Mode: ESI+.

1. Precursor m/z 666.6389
666.6401: 17 [C42H84NO4+ precursor]
663.5145: 6
453.3159: 4
313.3052: 3
312.2995: 26
311.2957: 100 [C20H39O2+]
309.2769: 7 [C20H37O2+]
283.2643: 10 [C18H35O2+]
255.2298: 3
95.0872: 10 [C7H11+]
91.0584: 6
85.1028: 6 [C6H13+]
81.0697: 3
79.0588: 3
-> Tentative composition C42H84NO4+. Eluted at 314 s.
Candidates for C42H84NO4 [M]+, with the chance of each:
  dimethylbis[2-(octadecanoyloxy)ethyl]azanium, CCCCCCCCCCCCCCCCCC(=O)OCC[N+](C)(C)CCOC(=O)CCCCCCCCCCCCCCCCC 30%
  none of these 70%

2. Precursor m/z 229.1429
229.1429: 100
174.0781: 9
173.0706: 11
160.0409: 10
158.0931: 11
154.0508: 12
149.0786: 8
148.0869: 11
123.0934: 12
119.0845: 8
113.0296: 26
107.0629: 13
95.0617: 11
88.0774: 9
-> Fragments with one fitting formula: 123.0934 C7H11N2+, 95.0617 C5H7N2+. Formula: undetermined. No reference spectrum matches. Eluted at 317 s.

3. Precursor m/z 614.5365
614.5391: 22 [C36H72NO6+ precursor]
612.4831: 26
611.4857: 51
284.2641: 19
283.2654: 100 [C18H35O2+]
209.1934: 16
135.1166: 56 [C10H15+]
121.1013: 21 [C9H13+]
109.1025: 24 [C8H13+]
107.0868: 43 [C8H11+]
95.0864: 65 [C7H11+]
93.0713: 39 [C7H9+]
91.0554: 19 [C7H7+]
81.0717: 25
-> Tentative composition C36H72NO6+. Eluted at 319 s.

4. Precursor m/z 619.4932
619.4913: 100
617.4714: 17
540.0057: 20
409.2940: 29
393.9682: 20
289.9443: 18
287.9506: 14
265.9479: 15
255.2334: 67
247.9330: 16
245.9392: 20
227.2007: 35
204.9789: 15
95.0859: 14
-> Tentative composition C36H68NaO6+. Another ion of the same compound would help confirm this. Eluted at 321 s.

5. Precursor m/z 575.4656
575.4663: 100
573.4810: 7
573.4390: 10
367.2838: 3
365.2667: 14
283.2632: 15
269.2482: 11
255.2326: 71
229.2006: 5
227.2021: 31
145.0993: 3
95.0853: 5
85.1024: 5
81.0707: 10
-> Fragments with one fitting formula: 85.1024 C6H13+, 81.0707 C6H9+. Formula: undetermined. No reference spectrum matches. Eluted at 323 s.

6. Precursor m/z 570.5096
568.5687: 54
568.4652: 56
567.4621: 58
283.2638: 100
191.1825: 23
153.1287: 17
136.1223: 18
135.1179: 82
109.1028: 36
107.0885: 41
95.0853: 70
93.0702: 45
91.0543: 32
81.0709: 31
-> Fragments with one fitting formula: 135.1179 C10H15+, 109.1028 C8H13+, 93.0702 C7H9+, 81.0709 C6H9+. Tentative formulas, best first: C34H68NO5+, score 0.27. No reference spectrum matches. Eluted at 323 s.

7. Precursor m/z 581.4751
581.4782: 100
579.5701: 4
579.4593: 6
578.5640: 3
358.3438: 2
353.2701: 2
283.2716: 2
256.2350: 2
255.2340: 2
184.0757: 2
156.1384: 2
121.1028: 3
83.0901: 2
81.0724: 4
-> Fragments with one fitting formula: 121.1028 C9H13+. Formula: undetermined. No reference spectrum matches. Eluted at 323 s.

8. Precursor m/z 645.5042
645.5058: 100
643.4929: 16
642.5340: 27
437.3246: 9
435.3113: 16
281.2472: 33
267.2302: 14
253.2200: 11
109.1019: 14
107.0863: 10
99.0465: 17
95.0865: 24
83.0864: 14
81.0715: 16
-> Fragments with one fitting formula: 109.1019 C8H13+, 107.0863 C8H11+, 95.0865 C7H11+, 83.0864 C6H11+, 81.0715 C6H9+. Formula: undetermined. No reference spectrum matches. Eluted at 324 s.

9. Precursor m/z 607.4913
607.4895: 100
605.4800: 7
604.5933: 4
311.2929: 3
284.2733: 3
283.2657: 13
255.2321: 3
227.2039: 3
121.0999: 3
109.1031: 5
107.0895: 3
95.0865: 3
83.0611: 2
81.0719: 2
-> Fragments with one fitting formula: 95.0865 C7H11+, 83.0611 C4H7N2+. Formula: undetermined. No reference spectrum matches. Eluted at 328 s.

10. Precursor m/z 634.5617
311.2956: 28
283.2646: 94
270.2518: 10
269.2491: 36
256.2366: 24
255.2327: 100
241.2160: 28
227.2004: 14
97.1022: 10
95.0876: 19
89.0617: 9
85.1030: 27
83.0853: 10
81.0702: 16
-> Fragments with one fitting formula: 97.1022 C7H13+, 83.0853 C6H11+, 81.0702 C6H9+. Formula: undetermined. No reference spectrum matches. Eluted at 328 s.

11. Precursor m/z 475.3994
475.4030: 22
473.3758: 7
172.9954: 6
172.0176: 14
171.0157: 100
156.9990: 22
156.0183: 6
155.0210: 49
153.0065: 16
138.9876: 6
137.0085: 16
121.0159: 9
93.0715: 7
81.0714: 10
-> Fragments with one fitting formula: 93.0715 C7H9+, 81.0714 C6H9+. Formula: undetermined. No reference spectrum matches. Eluted at 329 s.

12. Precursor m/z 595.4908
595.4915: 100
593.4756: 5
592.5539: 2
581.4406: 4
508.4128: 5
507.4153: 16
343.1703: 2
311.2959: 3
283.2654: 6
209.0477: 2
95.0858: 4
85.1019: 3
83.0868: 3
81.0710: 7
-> Fragments with one fitting formula: 95.0858 C7H11+, 85.1019 C6H13+, 83.0868 C6H11+, 81.0710 C6H9+. Formula: undetermined. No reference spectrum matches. Eluted at 331 s.

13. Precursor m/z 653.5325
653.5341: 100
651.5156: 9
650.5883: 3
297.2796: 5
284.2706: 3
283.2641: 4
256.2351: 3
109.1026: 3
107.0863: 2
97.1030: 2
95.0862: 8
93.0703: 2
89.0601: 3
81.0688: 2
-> Fragments with one fitting formula: 109.1026 C8H13+, 107.0863 C8H11+, 95.0862 C7H11+, 93.0703 C7H9+, 89.0601 C4H9O2+. Possible markers: 89.0601 (polyethylene glycol unit). Formula: undetermined. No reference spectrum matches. Eluted at 334 s.

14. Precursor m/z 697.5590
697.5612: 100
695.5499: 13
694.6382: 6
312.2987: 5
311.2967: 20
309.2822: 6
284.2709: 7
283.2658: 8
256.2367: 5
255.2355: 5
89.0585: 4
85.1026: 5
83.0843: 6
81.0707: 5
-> Fragments with one fitting formula: 89.0585 C4H9O2+, 85.1026 C6H13+, 83.0843 C6H11+, 81.0707 C6H9+. Possible markers: 89.0585 (polyethylene glycol unit). Formula: undetermined. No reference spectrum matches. Eluted at 334 s.

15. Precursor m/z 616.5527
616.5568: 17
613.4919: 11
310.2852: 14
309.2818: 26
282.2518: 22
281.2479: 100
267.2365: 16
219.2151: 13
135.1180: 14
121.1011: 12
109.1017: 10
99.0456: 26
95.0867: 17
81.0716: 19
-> Tentative formulas, best first: C36H74NO6+, score 0.63. The first would be C36H70O6 as [M+NH4]+. If C36H74NO6+: fragments: 309.2818 C20H37O2+, 281.2479 C18H33O2+, 135.1180 C10H15+, 121.1011 C9H13+, 109.1017 C8H13+, 99.0456 C5H7O2+, 95.0867 C7H11+. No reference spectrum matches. Eluted at 337 s.

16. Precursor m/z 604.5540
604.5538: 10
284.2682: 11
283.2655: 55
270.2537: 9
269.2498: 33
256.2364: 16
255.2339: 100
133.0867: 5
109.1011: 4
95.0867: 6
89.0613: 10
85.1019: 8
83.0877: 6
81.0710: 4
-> Fragments with one fitting formula: 95.0867 C7H11+, 89.0613 C4H9O2+, 85.1019 C6H13+. Formula: undetermined. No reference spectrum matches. Eluted at 341 s.

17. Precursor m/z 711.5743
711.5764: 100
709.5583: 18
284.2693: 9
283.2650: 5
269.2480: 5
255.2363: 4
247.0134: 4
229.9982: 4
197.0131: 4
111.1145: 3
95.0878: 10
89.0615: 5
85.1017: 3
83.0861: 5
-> Fragments with one fitting formula: 85.1017 C6H13+, 83.0861 C6H11+. Formula: undetermined. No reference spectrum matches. Eluted at 342 s.

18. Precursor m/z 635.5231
635.5227: 100 [C39H71O6+ precursor]
633.6082: 3
633.5020: 4
312.3032: 3
311.2978: 15 [C20H39O2+]
309.2799: 2 [C20H37O2+]
284.2663: 6
283.2648: 23 [C18H35O2+]
255.2319: 9 [C16H31O2+]
250.2509: 2
105.0726: 2
95.0872: 4 [C7H11+]
85.1029: 5 [C6H13+]
81.0700: 3 [C6H9+]
-> Tentative composition C39H71O6+. Eluted at 343 s.

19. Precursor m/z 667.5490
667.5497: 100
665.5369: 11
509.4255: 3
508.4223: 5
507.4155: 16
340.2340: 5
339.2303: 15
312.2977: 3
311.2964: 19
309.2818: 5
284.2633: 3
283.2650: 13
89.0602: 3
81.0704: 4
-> Fragments with one fitting formula: 89.0602 C4H9O2+, 81.0704 C6H9+. Possible markers: 89.0602 (polyethylene glycol unit). Formula: undetermined. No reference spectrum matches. Eluted at 344 s.

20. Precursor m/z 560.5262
558.5986: 13
557.5882: 14
284.2658: 13
283.2668: 65
282.2807: 8 [C18H36NO+]
270.2508: 6
269.2496: 52 [C17H33O2+]
256.2378: 16
255.2328: 100 [C16H31O2+]
247.0097: 6
198.9964: 6
89.0602: 8
85.1030: 8
81.0715: 7 [C6H9+]
-> Tentative composition C33H70NO5+. Eluted at 345 s.

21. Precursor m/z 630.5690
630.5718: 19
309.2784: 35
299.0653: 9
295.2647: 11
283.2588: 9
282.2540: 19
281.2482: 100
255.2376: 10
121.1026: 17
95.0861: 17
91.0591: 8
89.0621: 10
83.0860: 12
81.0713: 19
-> Fragments with one fitting formula: 121.1026 C9H13+, 95.0861 C7H11+, 83.0860 C6H11+, 81.0713 C6H9+. Formula: undetermined. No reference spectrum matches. Eluted at 346 s.

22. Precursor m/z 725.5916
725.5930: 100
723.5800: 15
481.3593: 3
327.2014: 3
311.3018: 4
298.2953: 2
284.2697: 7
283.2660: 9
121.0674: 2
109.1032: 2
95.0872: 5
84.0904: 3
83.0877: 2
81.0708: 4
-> Fragments with one fitting formula: 95.0872 C7H11+, 81.0708 C6H9+. Formula: undetermined. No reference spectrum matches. Eluted at 351 s.

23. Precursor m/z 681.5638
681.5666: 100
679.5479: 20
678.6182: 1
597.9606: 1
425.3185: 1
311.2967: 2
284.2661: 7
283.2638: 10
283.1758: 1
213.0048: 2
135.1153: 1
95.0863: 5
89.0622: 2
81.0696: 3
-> Fragments with one fitting formula: 95.0863 C7H11+. Formula: undetermined. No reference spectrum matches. Eluted at 353 s.

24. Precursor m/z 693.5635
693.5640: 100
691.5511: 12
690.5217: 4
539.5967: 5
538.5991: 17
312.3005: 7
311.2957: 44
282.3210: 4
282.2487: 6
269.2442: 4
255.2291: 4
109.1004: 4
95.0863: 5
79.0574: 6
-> Tentative composition C42H77O7+. Eluted at 353 s.

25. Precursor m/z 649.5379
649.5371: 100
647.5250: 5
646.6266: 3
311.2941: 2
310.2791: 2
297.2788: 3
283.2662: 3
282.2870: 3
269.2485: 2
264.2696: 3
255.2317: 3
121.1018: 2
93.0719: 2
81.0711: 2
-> Fragments with one fitting formula: 121.1018 C9H13+, 81.0711 C6H9+. Formula: undetermined. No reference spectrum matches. Eluted at 354 s.

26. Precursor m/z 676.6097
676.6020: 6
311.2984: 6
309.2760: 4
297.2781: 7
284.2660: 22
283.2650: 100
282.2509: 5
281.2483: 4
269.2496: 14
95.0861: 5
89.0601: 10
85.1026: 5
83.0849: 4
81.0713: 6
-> Fragments with one fitting formula: 95.0861 C7H11+, 89.0601 C4H9O2+, 85.1026 C6H13+, 81.0713 C6H9+. Formula: undetermined. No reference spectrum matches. Eluted at 355 s.

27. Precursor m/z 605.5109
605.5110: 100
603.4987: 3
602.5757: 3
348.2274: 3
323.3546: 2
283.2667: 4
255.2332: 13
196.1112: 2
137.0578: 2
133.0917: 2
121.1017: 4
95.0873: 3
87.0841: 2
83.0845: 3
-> Fragments with one fitting formula: 121.1017 C9H13+, 83.0845 C6H11+. Formula: undetermined. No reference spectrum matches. Eluted at 359 s.

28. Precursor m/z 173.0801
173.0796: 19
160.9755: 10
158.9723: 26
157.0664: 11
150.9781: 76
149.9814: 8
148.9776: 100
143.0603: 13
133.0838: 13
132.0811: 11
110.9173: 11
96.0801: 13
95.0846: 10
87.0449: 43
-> Fragments with one fitting formula: 87.0449 C4H7O2+. Formula: undetermined. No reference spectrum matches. Eluted at 366 s.

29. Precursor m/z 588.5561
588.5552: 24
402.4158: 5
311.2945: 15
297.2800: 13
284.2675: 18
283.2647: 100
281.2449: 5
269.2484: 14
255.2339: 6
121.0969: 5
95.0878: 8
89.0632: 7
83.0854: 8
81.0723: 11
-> Tentative formulas, best first: C35H74NO5+, score 0.60. The first would be C35H70O5 as [M+NH4]+. If C35H74NO5+: fragments: 311.2945 C20H39O2+, 297.2800 C19H37O2+, 283.2647 C18H35O2+, 281.2449 C18H33O2+, 269.2484 C17H33O2+, 255.2339 C16H31O2+, 83.0854 C6H11+. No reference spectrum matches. Eluted at 367 s.

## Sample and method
MS platform: maXis
Study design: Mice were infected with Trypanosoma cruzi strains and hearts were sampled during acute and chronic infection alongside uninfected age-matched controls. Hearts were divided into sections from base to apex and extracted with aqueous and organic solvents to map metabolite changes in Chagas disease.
Run type: blank
Title: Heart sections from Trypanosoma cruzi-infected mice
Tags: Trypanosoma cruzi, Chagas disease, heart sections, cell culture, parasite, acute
